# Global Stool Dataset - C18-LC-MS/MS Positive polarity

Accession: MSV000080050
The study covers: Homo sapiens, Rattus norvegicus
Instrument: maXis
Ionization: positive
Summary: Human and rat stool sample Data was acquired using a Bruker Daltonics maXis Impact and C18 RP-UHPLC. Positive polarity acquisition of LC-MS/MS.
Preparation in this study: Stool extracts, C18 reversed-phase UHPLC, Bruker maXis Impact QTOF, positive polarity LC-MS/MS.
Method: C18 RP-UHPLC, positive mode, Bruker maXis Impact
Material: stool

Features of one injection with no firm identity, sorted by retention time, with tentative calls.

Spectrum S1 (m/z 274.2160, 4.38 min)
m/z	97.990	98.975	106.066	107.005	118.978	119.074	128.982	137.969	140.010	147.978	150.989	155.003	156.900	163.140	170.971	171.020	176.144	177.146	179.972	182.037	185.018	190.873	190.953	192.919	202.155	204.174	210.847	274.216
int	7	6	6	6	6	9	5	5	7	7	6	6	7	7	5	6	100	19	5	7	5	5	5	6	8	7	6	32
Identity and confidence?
Ion formula probably C18H28NO+.
Peak assignments: 106.066: C7H8N+ (C11H20O lost) | 176.144: C12H18N+ (C6H10O lost) | 204.174: C14H22N+ (C4H6O lost) | 274.216: C18H28NO+ (precursor)

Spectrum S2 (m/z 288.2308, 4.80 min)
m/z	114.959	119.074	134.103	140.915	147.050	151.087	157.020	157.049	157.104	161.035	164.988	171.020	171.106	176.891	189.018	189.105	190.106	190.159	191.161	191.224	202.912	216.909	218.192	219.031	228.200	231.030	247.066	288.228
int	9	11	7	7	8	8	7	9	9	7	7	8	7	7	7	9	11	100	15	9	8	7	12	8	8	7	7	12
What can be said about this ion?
Ion formula probably C19H30NO+.
Peak assignments: 190.159: C13H20N+ (C6H10O lost) | 288.228: C19H30NO+ (precursor)

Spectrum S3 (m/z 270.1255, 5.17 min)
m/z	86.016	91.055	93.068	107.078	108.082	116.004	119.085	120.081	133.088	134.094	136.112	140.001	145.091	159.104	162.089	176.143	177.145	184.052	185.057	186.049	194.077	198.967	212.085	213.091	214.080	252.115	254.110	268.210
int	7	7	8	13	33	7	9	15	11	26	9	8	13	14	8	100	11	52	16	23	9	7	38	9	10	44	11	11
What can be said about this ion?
Tentatively CCc1cccc(C)c1N(C(=O)CCl)C(C)CO (C14H20ClNO2, [M+H]+). Class: Benzene and substituted derivatives.
Possible structures for C14H20ClNO2 [M+H]+ (probability): 58% CCc1cccc(C)c1N(C(=O)CCl)C(C)CO | 42% other
Peak assignments: 91.055: C7H7+ (C7H14ClNO2 lost) | 93.068: C7H9+ (C7H12ClNO2 lost) | 108.082: C7H10N+ (C7H11ClO2 lost) | 119.085: C9H11+ (C5H10ClNO2 lost) | 120.081: C8H10N+ (C6H11ClO2 lost) | 136.112: C9H14N+ (C5H7ClO2 lost) | 176.143: C12H18N+ (C2H3ClO2 lost) | 184.052: C9H11ClNO+ (C5H10O lost) | 212.085: C11H15ClNO+ (C3H6O lost) | 252.115: C14H19ClNO+ (H2O lost)

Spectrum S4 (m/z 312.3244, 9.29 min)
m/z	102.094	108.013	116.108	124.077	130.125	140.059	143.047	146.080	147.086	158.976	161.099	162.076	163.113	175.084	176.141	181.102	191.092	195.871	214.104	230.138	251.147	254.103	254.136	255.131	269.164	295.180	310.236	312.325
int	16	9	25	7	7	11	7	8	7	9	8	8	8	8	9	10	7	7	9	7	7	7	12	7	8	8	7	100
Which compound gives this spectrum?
Unassigned.

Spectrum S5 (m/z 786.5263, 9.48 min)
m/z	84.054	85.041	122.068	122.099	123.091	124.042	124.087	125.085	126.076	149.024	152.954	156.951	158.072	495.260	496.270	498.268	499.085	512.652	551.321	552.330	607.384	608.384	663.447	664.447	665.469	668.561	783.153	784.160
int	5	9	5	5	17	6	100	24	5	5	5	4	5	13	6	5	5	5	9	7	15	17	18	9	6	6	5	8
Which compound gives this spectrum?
Low-mass fragments fit 123.091 C7H11N2+, 84.054 C3H6N3+.
